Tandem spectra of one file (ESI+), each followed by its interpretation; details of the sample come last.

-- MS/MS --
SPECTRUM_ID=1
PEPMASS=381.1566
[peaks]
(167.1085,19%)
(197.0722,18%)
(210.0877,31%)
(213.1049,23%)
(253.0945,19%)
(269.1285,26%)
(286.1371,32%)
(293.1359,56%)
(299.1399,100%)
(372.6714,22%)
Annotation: No confident formula. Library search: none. Eluted at 360 s.

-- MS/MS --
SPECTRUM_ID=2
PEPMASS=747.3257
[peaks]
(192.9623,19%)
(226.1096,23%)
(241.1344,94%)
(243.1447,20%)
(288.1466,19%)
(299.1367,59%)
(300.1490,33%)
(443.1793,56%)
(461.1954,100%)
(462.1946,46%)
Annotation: Candidate ion formulas, none certain: C40H51N4O6S2+ 0.16. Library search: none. Eluted at 364 s.

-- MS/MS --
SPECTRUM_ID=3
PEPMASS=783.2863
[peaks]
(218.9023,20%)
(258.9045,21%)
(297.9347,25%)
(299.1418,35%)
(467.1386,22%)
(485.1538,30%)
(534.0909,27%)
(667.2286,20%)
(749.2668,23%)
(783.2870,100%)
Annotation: C39H44N4NaO12+; most likely C39H44N4O12 as [M+Na]+. No structure assigned. Confidence 0.74. Eluted at 357 s.
Peak assignments: 534.0909: C27H17N3NaO8+ | 783.2870: C39H44N4NaO12+ precursor
Chance of each structure for C39H44N4O12 [M+Na]+: Bilirubin glucuronide, C=CC1=C(C)C(=Cc2[nH]c(Cc3[nH]c(C=C4NC(=O)C(C)=C4C=C)c(C)c3CCC(=O)O)c(CCC(=O)OC3OC(C(=O)O)C(O)C(O)C3O)c2C)NC1=O (0.07) | mono(glucosyluronic acid)bilirubin, C=CC1=C(C)C(=Cc2[nH]c(Cc3[nH]c(C=C4NC(=O)C(C)=C4C=C)c(C)c3CCC(=O)OC3OC(C(=O)O)C(O)C(O)C3O)c(CCC(=O)O)c2C)NC1=O (0.05) | not listed (0.88)

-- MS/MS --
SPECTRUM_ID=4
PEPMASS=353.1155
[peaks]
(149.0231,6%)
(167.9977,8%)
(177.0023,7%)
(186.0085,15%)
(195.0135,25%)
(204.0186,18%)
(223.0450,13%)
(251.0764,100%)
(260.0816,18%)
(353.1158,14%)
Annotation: Probably not a sample metabolite as such: calcium adduct ion, CaC16H22N2O3Na+. Confidence 0.59. Eluted at 314 s.

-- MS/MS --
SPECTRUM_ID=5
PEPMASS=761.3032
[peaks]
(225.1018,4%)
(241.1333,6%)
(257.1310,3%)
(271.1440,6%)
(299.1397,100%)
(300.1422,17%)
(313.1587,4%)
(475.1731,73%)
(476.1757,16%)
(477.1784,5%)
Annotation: [M+H]+ of C39H44N4O12; a weak lead is Bilirubin glucuronide, C=CC1=C(C)C(=Cc2[nH]c(Cc3[nH]c(C=C4NC(=O)C(C)=C4C=C)c(C)c3CCC(=O)O)c(CCC(=O)OC3OC(C(=O)O)C(O)C(O)C3O)c2C)NC1=O or something close to it. Likely class: Tetrapyrroles and derivatives. Confidence 0.52. Eluted at 349 s.
Peak assignments: 225.1018: C14H13N2O+ | 241.1333: C15H17N2O+ | 271.1440: C16H19N2O2+ | 299.1397: C17H19N2O3+ | 475.1731: C23H27N2O9+
Chance of each structure for C39H44N4O12 [M+H]+: Bilirubin glucuronide, C=CC1=C(C)C(=Cc2[nH]c(Cc3[nH]c(C=C4NC(=O)C(C)=C4C=C)c(C)c3CCC(=O)O)c(CCC(=O)OC3OC(C(=O)O)C(O)C(O)C3O)c2C)NC1=O (0.23) | mono(glucosyluronic acid)bilirubin, C=CC1=C(C)C(=Cc2[nH]c(Cc3[nH]c(C=C4NC(=O)C(C)=C4C=C)c(C)c3CCC(=O)OC3OC(C(=O)O)C(O)C(O)C3O)c(CCC(=O)O)c2C)NC1=O (0.21) | C=CC1=C(C)C(=Cc2[nH]c(Cc3[nH]c(C=C4NC(=O)C(C)=C4C=C)c(C)c3CCC(=O)O)c(CCC(=O)OC3C(O)C(O)OC(C(=O)O)C3O)c2C)NC1=O (0.03) | C=CC1=C(C)C(=Cc2[nH]c(Cc3[nH]c(C=C4NC(=O)C(C)=C4C=C)c(C)c3CCC(=O)O)c(CCC(=O)OC3C(O)OC(C(=O)O)C(O)C3O)c2C)NC1=O (0.03) | not listed (0.50)

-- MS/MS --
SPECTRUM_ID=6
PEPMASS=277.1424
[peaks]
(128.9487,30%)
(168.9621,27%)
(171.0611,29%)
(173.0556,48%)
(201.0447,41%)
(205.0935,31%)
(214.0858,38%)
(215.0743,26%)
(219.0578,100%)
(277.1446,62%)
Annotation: Best ion formula, uncertain: C16H21O4+. A better scan would help confirm this. Some main peaks are unassigned, so the spectrum may be mixed. Eluted at 302 s.

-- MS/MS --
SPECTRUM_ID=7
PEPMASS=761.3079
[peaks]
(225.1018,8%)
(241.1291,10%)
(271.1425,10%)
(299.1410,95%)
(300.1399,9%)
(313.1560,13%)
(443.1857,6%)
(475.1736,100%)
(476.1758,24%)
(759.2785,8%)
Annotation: [M+H]+ of C39H44N4O12; a weak lead is Bilirubin glucuronide, C=CC1=C(C)C(=Cc2[nH]c(Cc3[nH]c(C=C4NC(=O)C(C)=C4C=C)c(C)c3CCC(=O)O)c(CCC(=O)OC3OC(C(=O)O)C(O)C(O)C3O)c2C)NC1=O or something close to it. Likely class: Tetrapyrroles and derivatives. A better scan would help confirm this. Confidence 0.52. Eluted at 348 s.
Peak assignments: 299.1410: C17H19N2O3+ | 313.1560: C18H21N2O3+ | 443.1857: C28H27O5+ | 475.1736: C23H27N2O9+
Chance of each structure for C39H44N4O12 [M+H]+: Bilirubin glucuronide, C=CC1=C(C)C(=Cc2[nH]c(Cc3[nH]c(C=C4NC(=O)C(C)=C4C=C)c(C)c3CCC(=O)O)c(CCC(=O)OC3OC(C(=O)O)C(O)C(O)C3O)c2C)NC1=O (0.21) | mono(glucosyluronic acid)bilirubin, C=CC1=C(C)C(=Cc2[nH]c(Cc3[nH]c(C=C4NC(=O)C(C)=C4C=C)c(C)c3CCC(=O)OC3OC(C(=O)O)C(O)C(O)C3O)c(CCC(=O)O)c2C)NC1=O (0.19) | C=CC1=C(C)C(=Cc2[nH]c(Cc3[nH]c(C=C4NC(=O)C(C)=C4C=C)c(C)c3CCC(=O)O)c(CCC(=O)OC3C(O)C(O)OC(C(=O)O)C3O)c2C)NC1=O (0.03) | C=CC1=C(C)C(=Cc2[nH]c(Cc3[nH]c(C=C4NC(=O)C(C)=C4C=C)c(C)c3CCC(=O)O)c(CCC(=O)OC3C(O)OC(C(=O)O)C(O)C3O)c2C)NC1=O (0.03) | not listed (0.54)

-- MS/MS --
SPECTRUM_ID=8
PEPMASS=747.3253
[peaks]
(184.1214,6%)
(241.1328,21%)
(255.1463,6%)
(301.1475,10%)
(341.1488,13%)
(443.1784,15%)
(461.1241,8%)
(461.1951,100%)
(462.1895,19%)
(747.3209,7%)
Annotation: C39H47N4O11+; most likely C39H46N4O11 as [M+H]+. No structure assigned. A better scan would help confirm this. Confidence 0.73. Eluted at 346 s.
Peak assignments: 241.1328: C12H19NO4+• | 255.1463: C11H19N4O3+ | 341.1488: C16H23NO7+• | 443.1784: C18H27N4O9+ | 461.1241: C26H21O8+ | 462.1895: C22H28N3O8+ | 747.3209: C39H47N4O11+ precursor
Chance of each structure for C39H46N4O11 [M+H]+: C=CC1=C(C)C(=Cc2[nH]c(Cc3[nH]c(C=C4NC(=O)C(C)=C4C=C)c(C)c3CCC(=O)OCC3OC(O)C(O)C(O)C3O)c(CCC(=O)O)c2C)NC1=O (0.06) | C=CC1=C(C)C(=Cc2[nH]c(Cc3[nH]c(C=C4NC(=O)C(C)=C4C=C)c(C)c3CCC(=O)O)c(CCC(=O)OC3OC(CO)C(O)C(O)C3O)c2C)NC1=O (0.06) | not listed (0.88)

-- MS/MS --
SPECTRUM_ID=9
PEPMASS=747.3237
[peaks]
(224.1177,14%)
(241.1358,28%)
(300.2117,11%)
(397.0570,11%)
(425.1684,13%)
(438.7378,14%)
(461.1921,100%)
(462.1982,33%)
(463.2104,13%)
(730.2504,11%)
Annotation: [M+H]+ of C39H46N4O11; a weak lead is C=CC1=C(C)C(=Cc2[nH]c(Cc3[nH]c(C=C4NC(=O)C(C)=C4C=C)c(C)c3CCC(=O)OCC3OC(O)C(O)C(O)C3O)c(CCC(=O)O)c2C)NC1=O or something close to it. A better scan would help confirm this. Confidence 0.51. Eluted at 347 s.
Peak assignments: 241.1358: C15H17N2O+ | 425.1684: C18H25N4O8+ | 463.2104: C23H31N2O8+
Chance of each structure for C39H46N4O11 [M+H]+: C=CC1=C(C)C(=Cc2[nH]c(Cc3[nH]c(C=C4NC(=O)C(C)=C4C=C)c(C)c3CCC(=O)OCC3OC(O)C(O)C(O)C3O)c(CCC(=O)O)c2C)NC1=O (0.07) | C=CC1=C(C)C(=Cc2[nH]c(Cc3[nH]c(C=C4NC(=O)C(C)=C4C=C)c(C)c3CCC(=O)O)c(CCC(=O)OC3OC(CO)C(O)C(O)C3O)c2C)NC1=O (0.06) | not listed (0.87)

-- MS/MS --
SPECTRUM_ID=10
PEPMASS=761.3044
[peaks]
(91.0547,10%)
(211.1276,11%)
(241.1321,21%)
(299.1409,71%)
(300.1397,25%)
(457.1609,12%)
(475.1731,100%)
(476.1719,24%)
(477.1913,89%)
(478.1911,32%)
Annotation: Best ion formula, uncertain: C39H45N4O12+. Likely class: Tetrapyrroles and derivatives. Confidence 0.64. Eluted at 366 s.
Peak assignments: 91.0547: C7H7+ | 241.1321: C12H19NO4+• | 299.1409: C17H19N2O3+ | 457.1609: C23H25N2O8+ | 475.1731: C23H27N2O9+ | 476.1719: C27H26NO7+
Chance of each structure for C39H44N4O12 [M+H]+: Bilirubin glucuronide, C=CC1=C(C)C(=Cc2[nH]c(Cc3[nH]c(C=C4NC(=O)C(C)=C4C=C)c(C)c3CCC(=O)O)c(CCC(=O)OC3OC(C(=O)O)C(O)C(O)C3O)c2C)NC1=O (0.22) | mono(glucosyluronic acid)bilirubin, C=CC1=C(C)C(=Cc2[nH]c(Cc3[nH]c(C=C4NC(=O)C(C)=C4C=C)c(C)c3CCC(=O)OC3OC(C(=O)O)C(O)C(O)C3O)c(CCC(=O)O)c2C)NC1=O (0.10) | C=CC1=C(C)C(=CC2=NC(Cc3[nH]c(C=C4NC(=O)C(C)=C4C=C)c(C)c3CCC(=O)OC3OC(C(=O)O)C(O)C(O)C3O)C(CCC(=O)O)=C2C)NC1=O (0.06) | C=CC1=C(C)C(=Cc2[nH]c(Cc3[nH]c(C=C4NC(=O)C(C)=C4C=C)c(C)c3CCC(=O)O)c(CCC(=O)OC3C(O)OC(C(=O)O)C(O)C3O)c2C)NC1=O (0.05) | C=CC1=C(C)C(=Cc2[nH]c(Cc3[nH]c(C=C4NC(=O)C(C)=C4C=C)c(C)c3CCC(=O)OC3C(O)C(O)OC(C(=O)O)C3O)c(CCC(=O)O)c2C)NC1=O (0.04) | not listed (0.53)

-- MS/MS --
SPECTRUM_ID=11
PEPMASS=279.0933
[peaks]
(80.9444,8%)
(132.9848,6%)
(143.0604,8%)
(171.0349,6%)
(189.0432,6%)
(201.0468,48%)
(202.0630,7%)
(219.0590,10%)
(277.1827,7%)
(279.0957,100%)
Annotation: Tentatively Triphenylphosphine oxide, O=P(c1ccccc1)(c1ccccc1)c1ccccc1 (C18H15OP, [M+H]+). Eluted at 304 s.

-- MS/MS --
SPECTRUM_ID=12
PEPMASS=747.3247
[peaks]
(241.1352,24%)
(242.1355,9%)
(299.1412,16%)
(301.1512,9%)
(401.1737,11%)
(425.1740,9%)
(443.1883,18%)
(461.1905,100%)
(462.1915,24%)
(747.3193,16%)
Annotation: Candidate ion formulas, none certain: C40H51N4O6S2+ 0.30. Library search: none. Eluted at 363 s.

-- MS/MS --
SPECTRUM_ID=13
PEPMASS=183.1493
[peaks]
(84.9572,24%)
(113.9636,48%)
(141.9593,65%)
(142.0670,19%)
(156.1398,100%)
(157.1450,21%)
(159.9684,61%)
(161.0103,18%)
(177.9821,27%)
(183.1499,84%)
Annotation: The ion is C10H19N2O+. A better scan would help confirm this. Some main peaks are unassigned, so the spectrum may be mixed. Eluted at 301 s.

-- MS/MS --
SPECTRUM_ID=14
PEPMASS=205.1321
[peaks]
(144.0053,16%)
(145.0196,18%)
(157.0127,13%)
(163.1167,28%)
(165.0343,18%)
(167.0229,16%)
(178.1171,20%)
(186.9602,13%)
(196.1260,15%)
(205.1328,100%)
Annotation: Best ion formula, uncertain: C10H18N2NaO+. Another ion of the same compound would help confirm this. Some main peaks are unassigned, so the spectrum may be mixed. Eluted at 323 s.

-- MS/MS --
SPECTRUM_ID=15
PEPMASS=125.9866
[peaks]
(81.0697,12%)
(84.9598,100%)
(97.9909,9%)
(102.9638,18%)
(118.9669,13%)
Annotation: Reads as inorganic or metal-containing ion. Confidence 0.65. Eluted at 304 s.

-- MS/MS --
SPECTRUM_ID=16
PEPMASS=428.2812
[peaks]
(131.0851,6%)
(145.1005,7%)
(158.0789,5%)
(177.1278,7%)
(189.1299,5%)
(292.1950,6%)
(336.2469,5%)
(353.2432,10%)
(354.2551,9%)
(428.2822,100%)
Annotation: Best ion formula, uncertain: C26H38NO4+. A better scan would help confirm this. Eluted at 361 s.

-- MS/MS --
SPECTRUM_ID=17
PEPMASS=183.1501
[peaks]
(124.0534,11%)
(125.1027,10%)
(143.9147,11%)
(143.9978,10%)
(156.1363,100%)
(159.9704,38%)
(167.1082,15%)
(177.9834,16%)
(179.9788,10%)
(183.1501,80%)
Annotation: The ion is C10H19N2O+. A better scan would help confirm this. Some main peaks are unassigned, so the spectrum may be mixed. Eluted at 327 s.

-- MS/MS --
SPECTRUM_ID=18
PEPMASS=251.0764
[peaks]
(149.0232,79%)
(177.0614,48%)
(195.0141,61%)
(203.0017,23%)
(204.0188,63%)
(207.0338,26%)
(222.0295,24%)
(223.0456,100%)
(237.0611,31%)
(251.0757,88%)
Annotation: Precursor loses C2H4 to 223.0456, C4H8 to 195.0141. No confident formula. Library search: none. Eluted at 312 s.

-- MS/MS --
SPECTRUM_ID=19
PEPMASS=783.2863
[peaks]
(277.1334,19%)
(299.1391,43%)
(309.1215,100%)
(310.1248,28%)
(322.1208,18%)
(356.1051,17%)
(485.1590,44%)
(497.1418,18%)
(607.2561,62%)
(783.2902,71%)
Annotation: Best ion formula, uncertain: C39H44N4NaO12+. Likely class: Tetrapyrroles and derivatives. Confidence 0.56. Eluted at 359 s.
Chance of each structure for C39H44N4O12 [M+Na]+: Bilirubin glucuronide, C=CC1=C(C)C(=Cc2[nH]c(Cc3[nH]c(C=C4NC(=O)C(C)=C4C=C)c(C)c3CCC(=O)O)c(CCC(=O)OC3OC(C(=O)O)C(O)C(O)C3O)c2C)NC1=O (0.14) | mono(glucosyluronic acid)bilirubin, C=CC1=C(C)C(=Cc2[nH]c(Cc3[nH]c(C=C4NC(=O)C(C)=C4C=C)c(C)c3CCC(=O)OC3OC(C(=O)O)C(O)C(O)C3O)c(CCC(=O)O)c2C)NC1=O (0.09) | not listed (0.77)

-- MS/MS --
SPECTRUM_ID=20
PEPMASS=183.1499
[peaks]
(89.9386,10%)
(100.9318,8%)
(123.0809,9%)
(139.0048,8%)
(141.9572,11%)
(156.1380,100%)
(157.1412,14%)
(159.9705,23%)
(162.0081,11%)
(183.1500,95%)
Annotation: C10H19N2O+; most likely C10H18N2O as [M+H]+. No structure assigned. A better scan would help confirm this. Confidence 0.89. Eluted at 328 s.
Peak assignments: 123.0809: C8H11O+ (loss of C2H8N2) | 156.1380: C9H18NO+ (loss of HCN) | 183.1500: C10H19N2O+ precursor

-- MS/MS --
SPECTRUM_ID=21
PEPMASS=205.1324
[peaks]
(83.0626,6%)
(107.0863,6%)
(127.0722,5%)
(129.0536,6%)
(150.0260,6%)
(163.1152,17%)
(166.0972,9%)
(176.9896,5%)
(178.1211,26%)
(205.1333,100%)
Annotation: Best ion formula, uncertain: C10H18N2NaO+. Another ion of the same compound would help confirm this. Eluted at 330 s.

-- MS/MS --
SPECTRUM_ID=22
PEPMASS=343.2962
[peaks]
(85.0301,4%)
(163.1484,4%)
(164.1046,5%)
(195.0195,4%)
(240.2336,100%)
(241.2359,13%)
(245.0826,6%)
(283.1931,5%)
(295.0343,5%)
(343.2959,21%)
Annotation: Best ion formula, uncertain: C19H39N2O3+. Likely class: Carboxylic acids and derivatives. Confidence 0.88. Eluted at 322 s.
Peak assignments: 163.1484: C12H19+ (loss of C7H20N2O3) | 240.2336: C15H30NO+ (loss of C4H9NO2) | 343.2959: C19H39N2O3+ precursor

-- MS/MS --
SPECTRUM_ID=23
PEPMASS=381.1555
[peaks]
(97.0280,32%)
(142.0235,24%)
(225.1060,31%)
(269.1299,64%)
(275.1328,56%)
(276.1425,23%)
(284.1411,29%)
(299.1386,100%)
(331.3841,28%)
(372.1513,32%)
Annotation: Best ion formula, uncertain: C20H21N4O4+. Eluted at 357 s.

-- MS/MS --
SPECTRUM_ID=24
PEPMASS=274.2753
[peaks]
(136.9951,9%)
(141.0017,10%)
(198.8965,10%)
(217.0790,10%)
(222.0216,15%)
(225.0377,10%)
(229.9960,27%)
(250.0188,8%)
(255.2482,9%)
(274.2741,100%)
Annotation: Best ion formula, uncertain: C16H36NO2+. A better scan would help confirm this. Eluted at 338 s.

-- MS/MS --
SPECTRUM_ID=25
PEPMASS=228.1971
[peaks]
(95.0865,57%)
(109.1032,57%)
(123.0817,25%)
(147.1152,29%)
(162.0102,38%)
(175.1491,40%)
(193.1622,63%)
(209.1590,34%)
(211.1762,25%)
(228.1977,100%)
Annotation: The ion is C13H26NO2+. A better scan would help confirm this. Some main peaks are unassigned, so the spectrum may be mixed. Eluted at 302 s.

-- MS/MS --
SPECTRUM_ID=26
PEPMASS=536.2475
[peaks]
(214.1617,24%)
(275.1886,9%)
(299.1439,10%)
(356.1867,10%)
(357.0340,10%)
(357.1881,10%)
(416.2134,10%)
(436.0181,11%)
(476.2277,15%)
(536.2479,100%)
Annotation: Precursor loses C2H4O2 to 476.2277, C6H12O6 to 356.1867. No confident formula. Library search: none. Eluted at 362 s.

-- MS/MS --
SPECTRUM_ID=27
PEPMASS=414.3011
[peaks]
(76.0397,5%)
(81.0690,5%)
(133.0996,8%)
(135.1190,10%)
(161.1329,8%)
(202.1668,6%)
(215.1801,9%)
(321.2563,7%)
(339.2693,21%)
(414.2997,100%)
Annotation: The ion is C26H40NO3+. Eluted at 333 s.

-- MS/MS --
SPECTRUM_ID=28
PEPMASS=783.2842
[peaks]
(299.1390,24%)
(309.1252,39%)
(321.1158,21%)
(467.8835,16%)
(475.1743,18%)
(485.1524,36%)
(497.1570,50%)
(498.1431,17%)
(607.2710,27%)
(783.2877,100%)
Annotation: Best ion formula, uncertain: C39H44N4NaO12+. A better scan would help confirm this. Confidence 0.72. Eluted at 358 s.

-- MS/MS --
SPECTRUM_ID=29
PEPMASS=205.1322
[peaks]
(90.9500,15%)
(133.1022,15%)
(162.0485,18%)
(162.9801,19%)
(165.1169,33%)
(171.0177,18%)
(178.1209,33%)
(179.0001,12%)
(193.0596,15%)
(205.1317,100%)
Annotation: Best ion formula, uncertain: C10H18N2NaO+. Another ion of the same compound would help confirm this. Some main peaks are unassigned, so the spectrum may be mixed. Eluted at 321 s.

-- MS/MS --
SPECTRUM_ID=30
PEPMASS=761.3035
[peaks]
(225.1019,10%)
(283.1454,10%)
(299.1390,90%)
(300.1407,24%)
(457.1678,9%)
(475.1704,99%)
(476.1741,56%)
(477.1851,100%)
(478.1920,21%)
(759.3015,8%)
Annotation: Best ion formula, uncertain: C39H45N4O12+. Likely class: Tetrapyrroles and derivatives. Confidence 0.69. Eluted at 363 s.
Peak assignments: 225.1019: C14H13N2O+ | 283.1454: C17H19N2O2+ | 299.1390: C17H19N2O3+ | 457.1678: C28H25O6+ | 476.1741: C27H26NO7+ | 478.1920: C20H32NO12+
Chance of each structure for C39H44N4O12 [M+H]+: Bilirubin glucuronide, C=CC1=C(C)C(=Cc2[nH]c(Cc3[nH]c(C=C4NC(=O)C(C)=C4C=C)c(C)c3CCC(=O)O)c(CCC(=O)OC3OC(C(=O)O)C(O)C(O)C3O)c2C)NC1=O (0.22) | mono(glucosyluronic acid)bilirubin, C=CC1=C(C)C(=Cc2[nH]c(Cc3[nH]c(C=C4NC(=O)C(C)=C4C=C)c(C)c3CCC(=O)OC3OC(C(=O)O)C(O)C(O)C3O)c(CCC(=O)O)c2C)NC1=O (0.09) | C=CC1=C(C)C(=CC2=NC(Cc3[nH]c(C=C4NC(=O)C(C)=C4C=C)c(C)c3CCC(=O)OC3OC(C(=O)O)C(O)C(O)C3O)C(CCC(=O)O)=C2C)NC1=O (0.09) | C=CC1=C(C)C(=Cc2[nH]c(Cc3[nH]c(C=C4NC(=O)C(C)=C4C=C)c(C)c3CCC(=O)O)c(CCC(=O)OC3C(O)OC(C(=O)O)C(O)C3O)c2C)NC1=O (0.05) | not listed (0.55)

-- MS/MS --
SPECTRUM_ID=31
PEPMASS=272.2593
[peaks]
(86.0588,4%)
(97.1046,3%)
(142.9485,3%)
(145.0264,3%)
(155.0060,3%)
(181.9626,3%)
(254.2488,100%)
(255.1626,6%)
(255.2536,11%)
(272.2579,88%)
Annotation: The ion is C16H34NO2+. A better scan would help confirm this. Confidence 0.96. Eluted at 332 s.
Peak assignments: 254.2488: C16H32NO+ (loss of H2O) | 272.2579: C16H34NO2+ precursor

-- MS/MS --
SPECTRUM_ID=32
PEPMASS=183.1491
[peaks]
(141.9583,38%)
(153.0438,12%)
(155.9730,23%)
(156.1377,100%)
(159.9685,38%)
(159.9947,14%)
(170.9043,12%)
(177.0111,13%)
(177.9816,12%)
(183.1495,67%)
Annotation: The ion is C10H19N2O+. A better scan would help confirm this. Some main peaks are unassigned, so the spectrum may be mixed. Eluted at 365 s.

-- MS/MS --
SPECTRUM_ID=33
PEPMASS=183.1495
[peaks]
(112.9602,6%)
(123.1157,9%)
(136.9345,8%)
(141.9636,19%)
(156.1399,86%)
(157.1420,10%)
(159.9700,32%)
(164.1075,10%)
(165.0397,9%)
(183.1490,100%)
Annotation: The ion is C10H19N2O+. A better scan would help confirm this. Some main peaks are unassigned, so the spectrum may be mixed. Eluted at 330 s.

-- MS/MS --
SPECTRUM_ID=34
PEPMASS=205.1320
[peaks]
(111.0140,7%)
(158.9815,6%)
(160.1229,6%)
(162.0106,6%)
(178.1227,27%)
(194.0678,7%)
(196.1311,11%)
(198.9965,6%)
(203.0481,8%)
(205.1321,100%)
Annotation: Best ion formula, uncertain: C10H18N2NaO+. Another ion of the same compound would help confirm this. Eluted at 336 s.

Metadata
Mass spectrometer: maXis 4G
Run details: run type: blank
Dataset: Nobel twin study blood plasma
Tags: blood, serum, twins, NAFLD, Cirrhosis
